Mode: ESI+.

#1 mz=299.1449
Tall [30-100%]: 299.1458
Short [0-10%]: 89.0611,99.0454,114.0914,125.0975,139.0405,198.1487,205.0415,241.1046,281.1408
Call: Ion formula probably C13H24NaO6+. This scan alone may not settle the call. Retention 62 s.

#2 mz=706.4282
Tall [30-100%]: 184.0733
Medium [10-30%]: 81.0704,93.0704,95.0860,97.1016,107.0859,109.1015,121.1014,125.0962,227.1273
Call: Candidate ion formulas, none certain: C35H65NO11P+ (100% of fragment height). Low-mass fragments fit 109.1015 C8H13+, 107.0859 C8H11+, 97.1016 C7H13+, 95.0860 C7H11+, 93.0704 C7H9+, 81.0704 C6H9+. Retention 301 s.

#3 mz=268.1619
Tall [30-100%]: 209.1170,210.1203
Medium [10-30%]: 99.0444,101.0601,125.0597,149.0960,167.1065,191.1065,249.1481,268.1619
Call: Ion formula probably C15H23O4+. The selected precursor is its M+1 isotope peak. Retention 163 s.

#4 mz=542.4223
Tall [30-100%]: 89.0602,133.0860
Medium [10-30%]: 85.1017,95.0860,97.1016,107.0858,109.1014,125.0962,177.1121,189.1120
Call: Low-mass fragments fit 109.1014 C8H13+, 107.0858 C8H11+, 97.1016 C7H13+, 95.0860 C7H11+, 89.0602 C4H9O2+, 85.1017 C6H13+. Retention 324 s.

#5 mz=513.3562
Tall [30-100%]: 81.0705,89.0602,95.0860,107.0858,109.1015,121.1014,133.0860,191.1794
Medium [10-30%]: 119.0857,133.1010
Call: C30H50NaO5+; most likely C30H50O5 as [M+Na]+. No structure assigned. Retention 337 s.
Annotated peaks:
- 191.1794: C14H23+
- 119.0857: C9H11+
- 109.1015: C8H13+
- 107.0858: C8H11+
- 95.0860: C7H11+
- 81.0705: C6H9+

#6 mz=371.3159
Tall [30-100%]: 97.0652
Medium [10-30%]: 81.0705,83.0861,95.0860,97.1017,109.1014,115.0756,273.2578
Short [0-10%]: 123.1169,268.2636
Call: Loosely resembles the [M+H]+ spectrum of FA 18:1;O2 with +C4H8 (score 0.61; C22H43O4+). Candidate ion formulas, none certain: C22H43O4+ (92% of fragment height). Top candidate: [M+H]+ of C22H42O4. Under C22H43O4+: main product ions: 273.2578 C20H33+, 123.1169 C9H15+, 115.0756 C6H11O2+, 109.1014 C8H13+, 97.1017 C7H13+, 97.0652 C6H9O+, 95.0860 C7H11+, 83.0861 C6H11+, 81.0705 C6H9+. Retention 343 s.

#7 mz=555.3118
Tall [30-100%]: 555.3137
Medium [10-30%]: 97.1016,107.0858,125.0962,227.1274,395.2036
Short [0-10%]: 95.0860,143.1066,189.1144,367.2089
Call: Ion formula probably C27H48NaO10+. Retention 271 s.
Annotated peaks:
- 555.3137: C27H48NaO10+ precursor
- 395.2036: C19H32NaO7+
- 367.2089: C18H32NaO6+
- 227.1274: C12H19O4+
- 143.1066: C8H15O2+
- 107.0858: C8H11+
- 97.1016: C7H13+
- 95.0860: C7H11+

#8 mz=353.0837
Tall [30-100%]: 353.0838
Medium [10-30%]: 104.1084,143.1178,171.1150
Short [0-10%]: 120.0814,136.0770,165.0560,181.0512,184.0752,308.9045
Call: Low-mass fragments fit 143.1178 C7H15N2O+, 120.0814 C8H10N+. Retention 79 s.

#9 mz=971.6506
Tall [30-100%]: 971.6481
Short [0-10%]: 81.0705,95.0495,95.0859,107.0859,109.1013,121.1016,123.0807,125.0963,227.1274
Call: C47H96NaO18+; most likely C47H96O18 as [M+Na]+. No structure assigned. Another ion of the same compound would help confirm this. Retention 327 s.
Annotated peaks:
- 971.6481: C47H96NaO18+ precursor
- 227.1274: C12H19O4+
- 109.1013: C8H13+
- 107.0859: C8H11+
- 95.0859: C7H11+
- 95.0495: C6H7O+
- 81.0705: C6H9+

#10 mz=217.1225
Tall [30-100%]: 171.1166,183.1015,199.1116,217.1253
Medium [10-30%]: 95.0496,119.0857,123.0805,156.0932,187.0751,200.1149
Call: Neutral losses: H2O to 199.1116, CH2O2 to 171.1166. Low-mass fragments fit 171.1166 C13H15+, 119.0857 C9H11+, 95.0496 C6H7O+. Retention 128 s.

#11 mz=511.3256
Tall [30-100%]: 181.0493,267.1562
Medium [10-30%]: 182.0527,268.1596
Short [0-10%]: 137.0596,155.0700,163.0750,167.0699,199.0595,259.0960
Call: Ion formula probably C26H48NaO8+. This scan alone may not settle the call. Retention 156 s.
Annotated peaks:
- 267.1562: C13H24NaO4+
- 199.0595: C9H11O5+
- 181.0493: C9H9O4+

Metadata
Source given for the study: drinking fountain
Mass spectrometer: Q Exactive
Preparation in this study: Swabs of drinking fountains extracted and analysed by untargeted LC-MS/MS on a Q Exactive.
Material: drinking fountain swab
Setting: public drinking fountain
Study: Wide MS Course Human Habitat Group 5
Tags: Metabolomics, Meta-metabolimcs
MassIVE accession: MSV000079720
